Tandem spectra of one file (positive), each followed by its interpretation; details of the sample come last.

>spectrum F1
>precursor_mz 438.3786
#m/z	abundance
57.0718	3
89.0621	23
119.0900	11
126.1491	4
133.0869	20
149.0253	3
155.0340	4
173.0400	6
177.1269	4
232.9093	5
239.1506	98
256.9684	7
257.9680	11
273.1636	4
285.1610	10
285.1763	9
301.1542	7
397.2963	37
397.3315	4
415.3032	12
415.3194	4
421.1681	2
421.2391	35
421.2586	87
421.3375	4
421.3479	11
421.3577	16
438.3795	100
Ion formula probably C23H52NO6+. Observed at 310 s.

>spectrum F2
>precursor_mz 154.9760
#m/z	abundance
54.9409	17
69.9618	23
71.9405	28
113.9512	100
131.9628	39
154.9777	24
Likely inorganic or metal-containing ion. (p = 0.80). Observed at 312 s.

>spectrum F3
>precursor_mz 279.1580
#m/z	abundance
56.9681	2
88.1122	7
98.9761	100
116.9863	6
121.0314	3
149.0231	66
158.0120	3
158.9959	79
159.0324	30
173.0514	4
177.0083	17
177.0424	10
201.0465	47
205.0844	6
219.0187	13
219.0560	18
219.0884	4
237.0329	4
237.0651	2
Reads as calcium adduct ion (CaC10H27N2O4+). (p = 0.73). Observed at 313 s.

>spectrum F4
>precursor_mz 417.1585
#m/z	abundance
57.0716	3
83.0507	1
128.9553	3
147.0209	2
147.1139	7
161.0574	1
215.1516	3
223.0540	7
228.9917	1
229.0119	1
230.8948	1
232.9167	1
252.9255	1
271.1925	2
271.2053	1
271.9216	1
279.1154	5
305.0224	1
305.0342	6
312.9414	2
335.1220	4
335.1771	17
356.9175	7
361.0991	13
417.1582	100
[M+H]+ of C19H30O6P2; best candidate, uncertain: CC(C)(C)c1ccc(OP2OCC3(COP(O)OC3)CO2)c(C(C)(C)C)c1. (p = 0.57). Observed at 314 s.
Chance of each structure for C19H30O6P2 [M+H]+: CC(C)(C)c1ccc(OP2OCC3(COP(O)OC3)CO2)c(C(C)(C)C)c1: 0.57; other: 0.43

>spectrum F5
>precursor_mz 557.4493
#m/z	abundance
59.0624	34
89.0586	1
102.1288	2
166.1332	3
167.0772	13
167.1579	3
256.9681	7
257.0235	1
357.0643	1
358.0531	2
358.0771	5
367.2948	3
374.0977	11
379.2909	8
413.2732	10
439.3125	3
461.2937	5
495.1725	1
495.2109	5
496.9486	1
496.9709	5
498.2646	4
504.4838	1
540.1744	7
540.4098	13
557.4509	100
Ion formula probably C31H61N2O6+. Another ion of the same compound would help confirm this. Observed at 318 s.

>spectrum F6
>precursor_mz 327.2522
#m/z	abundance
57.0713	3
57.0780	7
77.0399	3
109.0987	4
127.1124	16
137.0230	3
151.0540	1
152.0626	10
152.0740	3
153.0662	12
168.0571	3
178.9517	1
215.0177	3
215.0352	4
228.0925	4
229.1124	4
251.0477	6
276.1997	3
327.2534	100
Ion formula probably C19H35O4+. A better scan would help confirm this. Observed at 319 s.

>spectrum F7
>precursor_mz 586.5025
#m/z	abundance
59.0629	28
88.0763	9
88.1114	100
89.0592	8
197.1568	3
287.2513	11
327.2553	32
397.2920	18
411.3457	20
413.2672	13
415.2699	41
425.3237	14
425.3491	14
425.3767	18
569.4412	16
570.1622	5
By mass alone: 89.0592 C4H9O2+, 88.0763 C4H10NO+. Observed at 321 s.

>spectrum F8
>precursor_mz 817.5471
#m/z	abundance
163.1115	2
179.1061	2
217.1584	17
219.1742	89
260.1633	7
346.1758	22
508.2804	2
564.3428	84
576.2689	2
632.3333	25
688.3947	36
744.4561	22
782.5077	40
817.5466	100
Ion C48H73N4O7+, likely [M+NH4]+ of C48H69N3O7; structure open. Class: Benzene and substituted derivatives. (p = 0.74). Observed at 321 s.
Chance of each structure for C48H69N3O7 [M+NH4]+: CC(C)(C)c1cc(Cn2c(=O)n(Cc3cc(C(C)(C)C)c(O)c(C(C)(C)C)c3)c(=O)n(C(O)c3cc(C(C)(C)C)c(O)c(C(C)(C)C)c3)c2=O)cc(C(C)(C)C)c1O (in silico): 0.12; CC(C)(C)c1cc(Cn2c(=O)n(Cc3cc(C(C)(C)C)c(O)c(C(C)(C)C)c3)c(=O)n(Cc3cc(C(C)(C)C)c(O)c(C(C)(C)CO)c3)c2=O)cc(C(C)(C)C)c1O (in silico): 0.04; other: 0.84

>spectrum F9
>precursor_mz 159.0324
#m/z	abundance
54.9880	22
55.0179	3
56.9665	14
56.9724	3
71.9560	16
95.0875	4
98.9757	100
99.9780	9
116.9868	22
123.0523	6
Likely inorganic or metal-containing ion. (p = 0.80). Observed at 325 s.

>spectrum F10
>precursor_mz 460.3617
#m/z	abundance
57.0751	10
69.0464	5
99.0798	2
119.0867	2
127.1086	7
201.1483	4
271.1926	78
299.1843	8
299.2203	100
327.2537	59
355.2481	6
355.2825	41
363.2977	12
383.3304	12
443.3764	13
Ion formula probably C23H51NNaO6+. Another ion of the same compound would help confirm this. (p = 0.81). Observed at 330 s.

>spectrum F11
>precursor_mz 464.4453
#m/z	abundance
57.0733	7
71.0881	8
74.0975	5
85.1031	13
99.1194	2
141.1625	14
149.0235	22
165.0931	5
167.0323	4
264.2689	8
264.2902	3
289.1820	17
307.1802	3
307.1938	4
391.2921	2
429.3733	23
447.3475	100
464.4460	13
Ion formula probably C30H58NO2+. Another ion of the same compound would help confirm this. Much of the strong signal is not assigned to this ion. Observed at 331 s.

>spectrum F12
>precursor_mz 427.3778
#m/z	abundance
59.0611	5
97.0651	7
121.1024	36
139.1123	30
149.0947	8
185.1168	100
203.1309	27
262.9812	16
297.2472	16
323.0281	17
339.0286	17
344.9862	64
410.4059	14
Ion C26H51O4+, likely [M+H]+ of C26H50O4; structure open. Observed at 333 s.

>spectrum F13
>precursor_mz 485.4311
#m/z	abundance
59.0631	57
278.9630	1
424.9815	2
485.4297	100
Ion formula probably C28H57N2O4+. Another ion of the same compound would help confirm this. Observed at 339 s.

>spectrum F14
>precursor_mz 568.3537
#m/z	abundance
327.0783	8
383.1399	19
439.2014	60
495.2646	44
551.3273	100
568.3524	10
Losses from the precursor: NH3 to 551.3273. Ion C34H51NO4P+, likely [M+NH4]+ of C34H47O4P; structure open. (p = 0.90). Observed at 341 s.
Chance of each structure for C34H47O4P [M+NH4]+: bis(2,4-ditert-butylphenyl) phenyl phosphate, CC(C)(C)c1ccc(OP(=O)(Oc2ccccc2)Oc2ccc(C(C)(C)C)cc2C(C)(C)C)c(C(C)(C)C)c1: 0.22; CC(C)(C)c1ccc(OP(=O)(Oc2ccc(C(C)(C)C)cc2)Oc2ccc(C(C)(C)C)cc2C(C)(C)C)cc1 (in silico): 0.12; other: 0.66

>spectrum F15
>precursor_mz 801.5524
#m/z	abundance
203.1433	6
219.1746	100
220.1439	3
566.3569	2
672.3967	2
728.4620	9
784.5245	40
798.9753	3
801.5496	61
[M+NH4]+ of C48H69N3O6; best candidate, uncertain: Irganox 3114, CC(C)(C)c1cc(Cn2c(=O)n(Cc3cc(C(C)(C)C)c(O)c(C(C)(C)C)c3)c(=O)n(Cc3cc(C(C)(C)C)c(O)c(C(C)(C)C)c3)c2=O)cc(C(C)(C)C)c1O. Class: Benzene and substituted derivatives. (p = 0.66). Observed at 341 s.
Chance of each structure for C48H69N3O6 [M+NH4]+: Irganox 3114, CC(C)(C)c1cc(Cn2c(=O)n(Cc3cc(C(C)(C)C)c(O)c(C(C)(C)C)c3)c(=O)n(Cc3cc(C(C)(C)C)c(O)c(C(C)(C)C)c3)c2=O)cc(C(C)(C)C)c1O: 0.66; other: 0.34

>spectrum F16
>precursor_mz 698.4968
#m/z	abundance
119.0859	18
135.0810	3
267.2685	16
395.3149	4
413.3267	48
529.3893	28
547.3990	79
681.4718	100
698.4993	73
Losses from the precursor: NH3 to 681.4718. Ion formula probably C42H68NO7+. (p = 0.64). Observed at 355 s.
Chance of each structure for C42H64O7 [M+NH4]+: CCCCCCCCCCCCCCCCCC(=O)OCC(O)C1OC(c2ccc(C)c(C)c2)OC2COC(c3ccc(C)c(C)c3)OC21: 0.23; other: 0.77

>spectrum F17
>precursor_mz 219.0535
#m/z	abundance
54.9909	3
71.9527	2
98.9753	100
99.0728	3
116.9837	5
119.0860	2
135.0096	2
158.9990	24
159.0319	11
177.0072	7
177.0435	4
Likely metal adduct ion. (p = 0.60). Observed at 362 s.

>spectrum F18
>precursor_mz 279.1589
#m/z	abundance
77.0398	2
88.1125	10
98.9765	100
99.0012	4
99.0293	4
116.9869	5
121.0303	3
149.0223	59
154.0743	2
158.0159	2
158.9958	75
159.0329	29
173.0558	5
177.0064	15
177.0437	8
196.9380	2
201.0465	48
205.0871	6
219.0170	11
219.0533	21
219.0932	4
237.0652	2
Reads as calcium adduct ion (CaC10H27N2O4+). (p = 0.73). Observed at 362 s.

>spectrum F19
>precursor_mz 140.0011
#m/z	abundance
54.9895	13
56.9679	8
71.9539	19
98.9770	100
Likely inorganic or metal-containing ion. (p = 0.80). Observed at 366 s.

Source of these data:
Organism: Homo sapiens
This injection: material: vitreous body; method: positive mode; clinical group: proliferative diabetic retinopathy
Data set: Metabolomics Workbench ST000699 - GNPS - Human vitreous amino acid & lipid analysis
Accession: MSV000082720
